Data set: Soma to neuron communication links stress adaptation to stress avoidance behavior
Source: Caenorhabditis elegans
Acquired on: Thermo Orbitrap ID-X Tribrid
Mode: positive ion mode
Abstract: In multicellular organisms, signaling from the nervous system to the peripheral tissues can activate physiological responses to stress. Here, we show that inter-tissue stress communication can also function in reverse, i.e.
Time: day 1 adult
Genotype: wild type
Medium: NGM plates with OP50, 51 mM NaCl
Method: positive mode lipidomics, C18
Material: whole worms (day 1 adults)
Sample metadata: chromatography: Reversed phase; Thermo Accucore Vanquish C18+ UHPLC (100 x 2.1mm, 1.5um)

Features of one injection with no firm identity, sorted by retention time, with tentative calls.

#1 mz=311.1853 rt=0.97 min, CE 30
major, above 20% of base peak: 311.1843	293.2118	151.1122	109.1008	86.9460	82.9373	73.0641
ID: Tentative composition C17H27O5+. This ion alone may not settle the call. The spectrum may be mixed.
Fragment ions: 73.0641: C4H9O+; 109.1008: C8H13+; 151.1122: C10H15O+; 311.1843: precursor

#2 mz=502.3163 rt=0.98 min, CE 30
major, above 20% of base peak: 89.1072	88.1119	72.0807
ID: Fragments with one fitting formula: 89.1072 C4H13N2+, 88.1119 C5H14N+, 72.0807 C4H10N+. No confident formula. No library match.

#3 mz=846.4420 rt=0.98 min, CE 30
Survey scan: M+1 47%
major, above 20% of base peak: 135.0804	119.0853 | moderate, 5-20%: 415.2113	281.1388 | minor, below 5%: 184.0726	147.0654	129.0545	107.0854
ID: Tentative composition C48H64NO12+. This ion alone may not settle the call.
Fragment ions: 119.0853: C9H11+; 135.0804: C9H11O+; 281.1388: C15H21O5+; 415.2113: C24H31O6+

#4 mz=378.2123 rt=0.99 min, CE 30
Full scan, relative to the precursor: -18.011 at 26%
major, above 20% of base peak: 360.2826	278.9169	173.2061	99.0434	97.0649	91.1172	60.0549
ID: Ion formula C17H32NO8+; adduct and structure open. A better scan would help confirm this.

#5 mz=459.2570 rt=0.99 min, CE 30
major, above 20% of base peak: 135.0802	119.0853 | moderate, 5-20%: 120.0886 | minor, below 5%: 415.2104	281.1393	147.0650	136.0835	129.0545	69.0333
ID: Fragments with one fitting formula: 135.0802 C9H11O+, 119.0853 C9H11+. Tentative formulas, best first: C21H40NaO9+, score 0.10. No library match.

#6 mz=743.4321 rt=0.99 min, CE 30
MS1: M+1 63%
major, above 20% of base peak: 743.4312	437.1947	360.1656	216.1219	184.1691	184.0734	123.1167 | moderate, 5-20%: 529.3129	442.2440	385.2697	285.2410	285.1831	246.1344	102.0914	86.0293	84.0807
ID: Fragments with one fitting formula: 123.1167 C9H15+, 102.0914 C5H12NO+, 84.0807 C5H10N+. No confident formula. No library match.

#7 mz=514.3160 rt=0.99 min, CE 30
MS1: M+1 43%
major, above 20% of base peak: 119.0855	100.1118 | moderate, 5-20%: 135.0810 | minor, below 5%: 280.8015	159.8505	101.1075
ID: Tentative composition C30H44NO6+.
Fragment ions: 100.1118: C6H14N+; 119.0855: C9H11+; 135.0810: C9H11O+

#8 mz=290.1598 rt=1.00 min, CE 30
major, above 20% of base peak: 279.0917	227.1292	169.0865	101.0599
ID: Ion formula C13H24NO6+; adduct and structure open. A better scan would help confirm this. The spectrum may be mixed.
Fragment ions: 101.0599: C5H9O2+; 169.0865: C9H13O3+

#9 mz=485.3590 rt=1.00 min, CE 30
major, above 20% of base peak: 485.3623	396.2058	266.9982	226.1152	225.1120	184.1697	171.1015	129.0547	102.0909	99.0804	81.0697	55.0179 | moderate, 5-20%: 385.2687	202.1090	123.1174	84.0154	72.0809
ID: Tentative formulas, best first: C26H49N2O6+, score 0.59. Assuming C26H49N2O6+: fragment formulas: 385.2687 C20H37N2O5+, 225.1120 C12H17O4+, 184.1697 C11H22NO+, 171.1015 C9H15O3+, 129.0547 C6H9O3+, 123.1174 C9H15+, 102.0909 C5H12NO+, 99.0804 C6H11O+, 81.0697 C6H9+, 72.0809 C4H10N+, 55.0179 C3H3O+. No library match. The spectrum may be mixed.

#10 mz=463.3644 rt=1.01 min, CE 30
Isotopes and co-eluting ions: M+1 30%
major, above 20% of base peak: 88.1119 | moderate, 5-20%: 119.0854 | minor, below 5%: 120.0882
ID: Tentative formulas, best first: C26H47N4O3+, score 0.82. Top candidate: [M+H]+ of C26H46N4O3. Assuming C26H47N4O3+: peaks explained: 119.0854 C9H11+, 88.1119 C5H14N+. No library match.

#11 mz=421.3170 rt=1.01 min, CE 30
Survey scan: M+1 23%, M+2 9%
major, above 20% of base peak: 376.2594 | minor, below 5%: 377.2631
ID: Tentative composition C23H41N4O3+.
Fragment ions: 376.2594: C21H34N3O3+

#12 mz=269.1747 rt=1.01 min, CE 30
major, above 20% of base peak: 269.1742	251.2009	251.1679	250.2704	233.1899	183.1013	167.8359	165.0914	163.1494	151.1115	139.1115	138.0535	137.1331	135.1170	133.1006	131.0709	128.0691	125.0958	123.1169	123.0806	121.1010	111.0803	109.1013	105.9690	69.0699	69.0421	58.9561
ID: Tentative composition C15H25O4+. The spectrum may be mixed.
Fragment ions: 69.0699: C5H9+; 109.1013: C8H13+; 111.0803: C7H11O+; 121.1010: C9H13+; 123.0806: C8H11O+; 123.1169: C9H15+; 125.0958: C8H13O+; 131.0709: C6H11O3+; 133.1006: C10H13+; 135.1170: C10H15+; 137.1331: C10H17+; 139.1115: C9H15O+; 151.1115: C10H15O+; 165.0914: C10H13O2+; 183.1013: C10H15O3+; 269.1742: precursor

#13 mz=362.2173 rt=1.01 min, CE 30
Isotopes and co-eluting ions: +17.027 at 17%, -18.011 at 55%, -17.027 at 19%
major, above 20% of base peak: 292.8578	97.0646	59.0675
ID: Ion formula C17H32NO7+; adduct and structure open. A better scan would help confirm this.

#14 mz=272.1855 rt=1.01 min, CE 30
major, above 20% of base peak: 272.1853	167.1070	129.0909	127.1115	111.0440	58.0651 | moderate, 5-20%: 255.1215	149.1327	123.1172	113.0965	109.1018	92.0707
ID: Tentative composition C14H26NO4+. The spectrum may be mixed.
Fragment ions: 109.1018: C8H13+; 111.0440: C6H7O2+; 113.0965: C7H13O+; 123.1172: C9H15+; 127.1115: C8H15O+; 129.0909: C7H13O2+; 149.1327: C11H17+; 167.1070: C10H15O2+; 272.1853: precursor

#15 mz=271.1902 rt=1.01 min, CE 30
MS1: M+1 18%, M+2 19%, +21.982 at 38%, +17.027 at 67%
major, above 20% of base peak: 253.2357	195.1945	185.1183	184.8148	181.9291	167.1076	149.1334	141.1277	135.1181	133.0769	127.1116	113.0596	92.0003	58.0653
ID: Tentative composition C15H27O4+. A better scan would help confirm this.

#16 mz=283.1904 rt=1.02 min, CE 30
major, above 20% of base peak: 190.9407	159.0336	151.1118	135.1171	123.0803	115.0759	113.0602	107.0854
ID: Tentative composition C16H27O4+. The spectrum may be mixed.
Fragment ions: 107.0854: C8H11+; 113.0602: C6H9O2+; 115.0759: C6H11O2+; 123.0803: C8H11O+; 135.1171: C10H15+; 151.1118: C10H15O+
Structure candidates for C16H26O4 [M+H]+, most likely first: (3-hydroxy-1-adamantyl) 2-(hydroxymethyl)-2-methylbutanoate, CCC(C)(CO)C(=O)OC12CC3CC(CC(O)(C3)C1)C2 (0.11); not listed (0.89)
